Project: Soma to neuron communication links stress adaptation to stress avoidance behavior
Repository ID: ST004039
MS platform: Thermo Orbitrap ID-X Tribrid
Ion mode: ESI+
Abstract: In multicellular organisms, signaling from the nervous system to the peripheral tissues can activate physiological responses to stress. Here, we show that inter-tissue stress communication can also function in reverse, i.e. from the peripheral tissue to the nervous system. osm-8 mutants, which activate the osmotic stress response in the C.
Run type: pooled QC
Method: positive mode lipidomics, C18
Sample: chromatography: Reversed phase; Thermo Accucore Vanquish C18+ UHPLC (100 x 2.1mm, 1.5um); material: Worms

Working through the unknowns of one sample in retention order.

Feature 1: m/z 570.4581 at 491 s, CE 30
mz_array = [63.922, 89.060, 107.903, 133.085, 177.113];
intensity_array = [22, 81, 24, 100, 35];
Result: Ion C29H64NO9+, likely [M+NH4]+ of C29H60O9; structure open. Likely class: Organooxygen compounds. A better scan would help confirm this.
Peak formulas, by exact mass: 133.085 C6H13O3+; 89.060 C4H9O2+
Possible structures for C29H60O9 [M+NH4]+ (probability): CCCCCCCCCCCCCOCCOCCOCCOCCOCCOCCOCCOCCO 0.29; CC(C)CCCCCCCCCCOCCOCCOCCOCCOCCOCCOCCOCCO 0.04; CCCCCCCCCCCCOCC(C)OCCOCCOCCOCCOCCOCCOCCO 0.03; none of these 0.64

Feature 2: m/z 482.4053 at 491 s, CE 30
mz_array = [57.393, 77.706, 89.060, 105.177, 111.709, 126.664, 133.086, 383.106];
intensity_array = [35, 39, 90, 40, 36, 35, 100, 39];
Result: The ion is C25H56NO7+. A better scan would help confirm this. Much of the strong signal is not assigned to this ion.

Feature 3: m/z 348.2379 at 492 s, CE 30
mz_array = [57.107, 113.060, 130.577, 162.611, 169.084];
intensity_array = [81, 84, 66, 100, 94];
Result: Best ion formula, uncertain: C17H34NO6+. Another ion of the same compound would help confirm this. Much of the strong signal is not assigned to this ion. The spectrum may be mixed.

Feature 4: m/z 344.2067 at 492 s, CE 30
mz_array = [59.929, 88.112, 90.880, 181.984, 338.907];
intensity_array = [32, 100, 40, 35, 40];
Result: Best ion formula, uncertain: C17H30NO6+. Another ion of the same compound would help confirm this.

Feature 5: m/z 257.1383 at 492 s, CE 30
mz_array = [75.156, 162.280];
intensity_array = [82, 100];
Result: Best ion formula, uncertain: C13H21O5+. Another ion of the same compound would help confirm this. The spectrum may be mixed.

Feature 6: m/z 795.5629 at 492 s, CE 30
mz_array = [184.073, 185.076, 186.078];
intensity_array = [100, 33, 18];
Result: A weak lead: PC 36:6, C44H76NO8P, [M+NH4]+. Another ion of the same compound would help confirm this.
Peak formulas, by exact mass: 184.073 C5H15NO4P+

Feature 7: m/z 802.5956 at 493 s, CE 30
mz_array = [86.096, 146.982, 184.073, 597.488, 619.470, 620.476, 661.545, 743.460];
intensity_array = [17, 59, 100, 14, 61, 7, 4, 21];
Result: Likely the lipid PC 36:2;O (C44H84NO9P, [M+H]+). A better scan would help confirm this. The spectrum may be mixed.
Peak formulas, by exact mass: 619.470 C34H68O7P+; 184.073 C5H15NO4P+; 86.096 C5H12N+

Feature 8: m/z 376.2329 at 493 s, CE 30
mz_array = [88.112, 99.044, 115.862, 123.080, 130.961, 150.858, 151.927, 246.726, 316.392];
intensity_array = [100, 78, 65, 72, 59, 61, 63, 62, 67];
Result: Best ion formula, uncertain: C18H34NO7+. A better scan would help confirm this. Much of the strong signal is not assigned to this ion.

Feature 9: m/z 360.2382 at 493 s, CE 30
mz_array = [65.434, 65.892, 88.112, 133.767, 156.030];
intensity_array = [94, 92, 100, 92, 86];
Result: Best ion formula, uncertain: C18H34NO6+. A better scan would help confirm this. Much of the strong signal is not assigned to this ion. The spectrum may be mixed.

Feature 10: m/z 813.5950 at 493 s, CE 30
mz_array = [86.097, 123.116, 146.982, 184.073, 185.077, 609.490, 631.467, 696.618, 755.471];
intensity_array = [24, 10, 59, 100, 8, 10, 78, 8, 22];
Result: Low-mass fragments fit 123.116 C9H15+, 86.097 C5H12N+.

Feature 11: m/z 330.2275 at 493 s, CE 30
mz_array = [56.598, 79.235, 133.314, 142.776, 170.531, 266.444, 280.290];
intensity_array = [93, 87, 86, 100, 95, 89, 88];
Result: Best ion formula, uncertain: C17H32NO5+. A better scan would help confirm this. Much of the strong signal is not assigned to this ion. The spectrum may be mixed.

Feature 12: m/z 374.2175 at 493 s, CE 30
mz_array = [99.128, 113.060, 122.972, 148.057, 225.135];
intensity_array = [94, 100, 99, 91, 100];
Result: Best ion formula, uncertain: C18H32NO7+. A better scan would help confirm this. The spectrum may be mixed.

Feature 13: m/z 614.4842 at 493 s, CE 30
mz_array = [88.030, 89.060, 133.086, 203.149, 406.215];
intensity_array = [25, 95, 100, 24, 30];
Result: Best ion formula, uncertain: C31H68NO10+.
Peak formulas, by exact mass: 133.086 C6H13O3+; 89.060 C4H9O2+; 88.030 C7H4+•
Possible structures for C31H64O10 [M+NH4]+ (probability): CCCCCCCCCCCCCOCCOCCOCCOCCOCCOCCOCCOCCOCCO 0.18; none of these 0.82

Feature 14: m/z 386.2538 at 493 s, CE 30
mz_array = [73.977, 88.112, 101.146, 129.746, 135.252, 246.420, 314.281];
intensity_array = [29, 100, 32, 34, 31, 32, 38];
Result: Best ion formula, uncertain: C20H36NO6+. A better scan would help confirm this. Much of the strong signal is not assigned to this ion. The spectrum may be mixed.

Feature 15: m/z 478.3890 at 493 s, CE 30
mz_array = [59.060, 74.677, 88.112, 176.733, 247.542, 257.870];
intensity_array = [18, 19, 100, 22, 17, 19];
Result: Best ion formula, uncertain: C29H52NO4+. Likely class: Steroids and steroid derivatives. The spectrum may be mixed.
Peak formulas, by exact mass: 88.112 C5H14N+

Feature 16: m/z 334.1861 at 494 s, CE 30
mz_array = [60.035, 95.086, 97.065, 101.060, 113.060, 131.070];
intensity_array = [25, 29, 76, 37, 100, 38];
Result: Ion C15H28NO7+, likely [M+NH4]+ of C15H24O7; structure open.
Peak formulas, by exact mass: 131.070 C6H11O3+; 113.060 C6H9O2+; 101.060 C5H9O2+; 97.065 C6H9O+; 95.086 C7H11+

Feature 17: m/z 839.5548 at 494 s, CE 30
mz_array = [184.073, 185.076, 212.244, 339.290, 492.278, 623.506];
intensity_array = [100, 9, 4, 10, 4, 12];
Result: Best ion formula, uncertain: C45H80N2O10P+. Another ion of the same compound would help confirm this.
Peak formulas, by exact mass: 339.290 C21H39O3+; 184.073 C5H15NO4P+

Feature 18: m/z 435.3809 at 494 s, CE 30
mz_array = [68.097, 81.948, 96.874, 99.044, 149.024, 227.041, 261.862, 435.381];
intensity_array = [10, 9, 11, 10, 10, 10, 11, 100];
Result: The ion is C26H52NaO3+. Another ion of the same compound would help confirm this.

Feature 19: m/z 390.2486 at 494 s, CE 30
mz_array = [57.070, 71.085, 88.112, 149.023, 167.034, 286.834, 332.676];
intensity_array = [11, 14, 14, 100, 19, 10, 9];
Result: Low-mass fragments fit 88.112 C5H14N+, 71.085 C5H11+, 57.070 C4H9+.

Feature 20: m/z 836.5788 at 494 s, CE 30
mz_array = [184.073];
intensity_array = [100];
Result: Best ion formula, uncertain: C47H83NO9P+.
Peak formulas, by exact mass: 184.073 C5H15NO4P+

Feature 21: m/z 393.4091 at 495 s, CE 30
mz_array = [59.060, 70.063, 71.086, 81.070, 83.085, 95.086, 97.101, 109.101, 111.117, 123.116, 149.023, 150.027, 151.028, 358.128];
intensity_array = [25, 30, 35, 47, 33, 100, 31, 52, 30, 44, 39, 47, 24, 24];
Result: Low-mass fragments fit 123.116 C9H15+, 111.117 C8H15+, 109.101 C8H13+, 97.101 C7H13+, 95.086 C7H11+, 83.085 C6H11+, 81.070 C6H9+, 71.086 C5H11+, 59.060 C2H7N2+. The spectrum may be mixed.

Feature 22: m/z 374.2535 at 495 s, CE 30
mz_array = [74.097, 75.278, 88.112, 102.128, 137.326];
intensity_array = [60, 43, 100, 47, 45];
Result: Best ion formula, uncertain: C19H36NO6+. The spectrum may be mixed.
Peak formulas, by exact mass: 102.128 C6H16N+; 88.112 C5H14N+; 74.097 C4H12N+

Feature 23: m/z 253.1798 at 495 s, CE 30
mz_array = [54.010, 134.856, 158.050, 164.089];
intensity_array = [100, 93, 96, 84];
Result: Best ion formula, uncertain: C15H25O3+. A better scan would help confirm this. Much of the strong signal is not assigned to this ion. The spectrum may be mixed.

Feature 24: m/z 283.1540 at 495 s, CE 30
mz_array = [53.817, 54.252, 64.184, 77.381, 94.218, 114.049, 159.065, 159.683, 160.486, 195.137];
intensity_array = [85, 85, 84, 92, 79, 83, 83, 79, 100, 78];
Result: The ion is C15H23O5+. A better scan would help confirm this. Much of the strong signal is not assigned to this ion. The spectrum may be mixed.

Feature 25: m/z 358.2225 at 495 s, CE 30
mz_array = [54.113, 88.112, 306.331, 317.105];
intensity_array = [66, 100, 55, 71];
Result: Best ion formula, uncertain: C18H32NO6+. Another ion of the same compound would help confirm this. Much of the strong signal is not assigned to this ion. The spectrum may be mixed.

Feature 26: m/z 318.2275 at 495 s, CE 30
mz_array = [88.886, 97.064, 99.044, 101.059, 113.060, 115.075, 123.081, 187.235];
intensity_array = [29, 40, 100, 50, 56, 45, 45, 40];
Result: Best ion formula, uncertain: C16H32NO5+. The spectrum may be mixed.
Peak formulas, by exact mass: 123.081 C8H11O+; 115.075 C6H11O2+; 113.060 C6H9O2+; 101.059 C5H9O2+; 99.044 C5H7O2+; 97.064 C6H9O+

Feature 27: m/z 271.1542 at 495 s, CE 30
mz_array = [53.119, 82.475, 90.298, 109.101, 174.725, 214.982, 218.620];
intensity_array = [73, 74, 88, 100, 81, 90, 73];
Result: Best ion formula, uncertain: C14H23O5+. Another ion of the same compound would help confirm this. Much of the strong signal is not assigned to this ion. The spectrum may be mixed.

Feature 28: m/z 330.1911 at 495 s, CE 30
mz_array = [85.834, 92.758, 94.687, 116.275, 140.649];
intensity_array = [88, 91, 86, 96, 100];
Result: Best ion formula, uncertain: C16H28NO6+. A better scan would help confirm this. Much of the strong signal is not assigned to this ion. The spectrum may be mixed.

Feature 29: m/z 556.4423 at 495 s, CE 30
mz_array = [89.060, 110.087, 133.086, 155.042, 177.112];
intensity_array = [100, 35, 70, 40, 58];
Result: Best ion formula, uncertain: C28H62NO9+. Likely class: Organooxygen compounds. The spectrum may be mixed.
Peak formulas, by exact mass: 177.112 C8H17O4+; 133.086 C6H13O3+; 89.060 C4H9O2+
